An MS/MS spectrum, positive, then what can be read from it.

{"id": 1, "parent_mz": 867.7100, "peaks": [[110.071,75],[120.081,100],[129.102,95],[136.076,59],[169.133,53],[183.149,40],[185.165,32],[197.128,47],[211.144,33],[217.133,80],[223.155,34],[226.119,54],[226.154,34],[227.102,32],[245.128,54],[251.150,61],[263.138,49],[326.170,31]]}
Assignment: By mass alone: 169.133 C9H17N2O+, 136.076 C8H10NO+, 129.102 C6H13N2O+, 120.081 C8H10N+. Formula: undetermined. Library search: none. Observed at 3.6 min.

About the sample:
Listed for the study as a whole: Homo sapiens, Felis catus
Instrument: qExactive
Method: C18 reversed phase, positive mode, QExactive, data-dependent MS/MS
Extract: 70% methanol swab extract
Title: Fermentation Festival Samples GNPS
Tags: Fermentation
